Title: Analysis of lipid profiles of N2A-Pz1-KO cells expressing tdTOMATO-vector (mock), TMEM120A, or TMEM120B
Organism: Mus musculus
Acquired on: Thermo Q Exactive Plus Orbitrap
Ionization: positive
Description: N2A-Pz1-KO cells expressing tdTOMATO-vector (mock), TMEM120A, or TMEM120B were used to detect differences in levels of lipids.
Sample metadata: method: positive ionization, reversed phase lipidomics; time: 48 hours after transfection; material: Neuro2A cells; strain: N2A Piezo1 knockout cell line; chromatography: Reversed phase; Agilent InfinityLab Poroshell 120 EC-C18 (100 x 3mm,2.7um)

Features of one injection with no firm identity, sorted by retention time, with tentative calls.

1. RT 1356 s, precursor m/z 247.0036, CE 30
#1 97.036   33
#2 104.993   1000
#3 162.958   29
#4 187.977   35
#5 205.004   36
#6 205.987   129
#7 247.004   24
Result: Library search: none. Tentative formulas, best first: C5H12O7PS+ 0.11.

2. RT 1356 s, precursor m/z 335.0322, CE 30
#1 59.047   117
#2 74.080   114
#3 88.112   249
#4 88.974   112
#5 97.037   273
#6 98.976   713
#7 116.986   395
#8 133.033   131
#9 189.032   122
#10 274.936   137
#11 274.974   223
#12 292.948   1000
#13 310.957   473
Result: Likely inorganic or metal-containing ion. Confidence 0.80.

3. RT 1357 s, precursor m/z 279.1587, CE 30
#1 57.071   250 "C4H9+"
#2 98.976   43
#3 116.986   22
#4 149.023   1000 "C8H5O3+"
#5 177.007   31
Result: [M+H]+ of C16H22O4; best candidate, uncertain: MEHP, CCCCC(CC)COC(=O)c1ccccc1C(=O)O. Confidence 0.54.
Candidates for C16H22O4 [M+H]+, with the chance of each: MEHP, CCCCC(CC)COC(=O)c1ccccc1C(=O)O, p=0.54; Dibutyl phthalate, CCCCOC(=O)c1ccccc1C(=O)OCCCC, p=0.08; Octyl hydrogen phthalate, CCCCCCCCOC(=O)c1ccccc1C(=O)O, p=0.06; Diisobutyl phthalate, CC(C)COC(=O)c1ccccc1C(=O)OCC(C)C, p=0.04; none of these, p=0.28

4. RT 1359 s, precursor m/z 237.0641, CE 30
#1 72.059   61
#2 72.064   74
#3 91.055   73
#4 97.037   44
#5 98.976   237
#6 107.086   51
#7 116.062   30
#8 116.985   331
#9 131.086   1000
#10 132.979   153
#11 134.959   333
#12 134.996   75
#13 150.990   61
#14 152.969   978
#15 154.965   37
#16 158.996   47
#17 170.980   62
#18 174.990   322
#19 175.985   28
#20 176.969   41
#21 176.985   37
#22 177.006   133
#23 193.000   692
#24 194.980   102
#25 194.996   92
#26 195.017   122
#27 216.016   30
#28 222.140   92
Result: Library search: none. Formula: undetermined. Low-mass fragments fit 91.055 C7H7+.

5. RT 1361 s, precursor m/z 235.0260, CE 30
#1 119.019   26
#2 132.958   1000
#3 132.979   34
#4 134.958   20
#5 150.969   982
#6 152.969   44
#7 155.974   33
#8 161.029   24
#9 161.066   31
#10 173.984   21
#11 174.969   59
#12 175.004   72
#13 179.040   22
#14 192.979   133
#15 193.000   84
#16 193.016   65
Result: Likely inorganic or metal-containing ion. Confidence 0.80. The spectrum may be mixed.

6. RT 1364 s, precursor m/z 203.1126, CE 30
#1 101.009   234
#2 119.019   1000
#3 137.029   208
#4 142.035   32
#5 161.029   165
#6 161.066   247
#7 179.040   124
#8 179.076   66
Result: Probably not a sample metabolite as such: magnesium adduct ion, MgC8H19O4+. Confidence 0.82. The spectrum may be mixed.

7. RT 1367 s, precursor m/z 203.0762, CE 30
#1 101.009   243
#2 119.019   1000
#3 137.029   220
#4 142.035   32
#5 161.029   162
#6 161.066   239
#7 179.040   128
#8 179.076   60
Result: Probably not a sample metabolite as such: magnesium adduct ion, MgC7H15O5+. Confidence 0.66.

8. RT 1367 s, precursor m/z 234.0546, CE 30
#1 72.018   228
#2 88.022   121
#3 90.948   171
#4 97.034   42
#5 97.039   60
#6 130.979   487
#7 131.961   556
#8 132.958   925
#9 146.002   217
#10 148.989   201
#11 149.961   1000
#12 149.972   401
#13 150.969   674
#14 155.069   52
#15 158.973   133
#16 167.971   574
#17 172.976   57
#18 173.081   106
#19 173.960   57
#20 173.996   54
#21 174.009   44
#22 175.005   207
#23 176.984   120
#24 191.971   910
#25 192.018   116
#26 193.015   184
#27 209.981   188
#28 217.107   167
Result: Probably not a sample metabolite as such: iron adduct ion, FeC8H18O4+. Confidence 0.92.

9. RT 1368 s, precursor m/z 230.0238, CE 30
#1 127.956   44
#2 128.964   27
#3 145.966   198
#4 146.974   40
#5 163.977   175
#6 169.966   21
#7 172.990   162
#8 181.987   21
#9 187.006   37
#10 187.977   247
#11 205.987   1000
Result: Likely inorganic or metal-containing ion. Confidence 0.80.

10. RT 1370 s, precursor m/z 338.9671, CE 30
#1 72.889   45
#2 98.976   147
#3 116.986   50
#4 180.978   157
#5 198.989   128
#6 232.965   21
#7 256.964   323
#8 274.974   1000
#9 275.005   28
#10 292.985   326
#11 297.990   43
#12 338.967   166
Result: Likely inorganic or metal-containing ion. Confidence 0.80.

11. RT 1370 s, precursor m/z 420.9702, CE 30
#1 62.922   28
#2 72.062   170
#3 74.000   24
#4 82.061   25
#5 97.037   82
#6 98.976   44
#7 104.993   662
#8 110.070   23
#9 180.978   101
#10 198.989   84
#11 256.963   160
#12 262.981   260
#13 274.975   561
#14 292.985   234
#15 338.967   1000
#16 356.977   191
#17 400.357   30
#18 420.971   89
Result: Likely inorganic or metal-containing ion. Confidence 0.80.

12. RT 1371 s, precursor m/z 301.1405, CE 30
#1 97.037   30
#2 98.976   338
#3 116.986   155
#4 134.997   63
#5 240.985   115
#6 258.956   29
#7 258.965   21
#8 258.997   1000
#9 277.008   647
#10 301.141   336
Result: Ion formula C16H22NaO4+; adduct and structure open. Another ion of the same compound would help confirm this. Much of the strong signal is not assigned to this ion. The spectrum may be mixed.

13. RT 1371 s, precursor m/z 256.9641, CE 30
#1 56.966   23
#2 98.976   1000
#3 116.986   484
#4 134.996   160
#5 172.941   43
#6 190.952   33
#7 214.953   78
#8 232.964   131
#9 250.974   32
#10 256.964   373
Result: Likely inorganic or metal-containing ion. Confidence 0.80.

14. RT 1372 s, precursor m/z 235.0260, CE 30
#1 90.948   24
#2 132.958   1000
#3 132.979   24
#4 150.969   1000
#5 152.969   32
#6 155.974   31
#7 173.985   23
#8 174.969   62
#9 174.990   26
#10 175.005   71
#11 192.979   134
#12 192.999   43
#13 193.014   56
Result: Likely inorganic or metal-containing ion. Confidence 0.80. The spectrum may be mixed.

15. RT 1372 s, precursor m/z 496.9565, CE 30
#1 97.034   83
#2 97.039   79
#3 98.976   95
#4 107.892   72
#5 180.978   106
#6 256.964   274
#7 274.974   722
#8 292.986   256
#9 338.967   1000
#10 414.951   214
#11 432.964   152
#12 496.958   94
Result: Likely inorganic or metal-containing ion. Confidence 0.80.
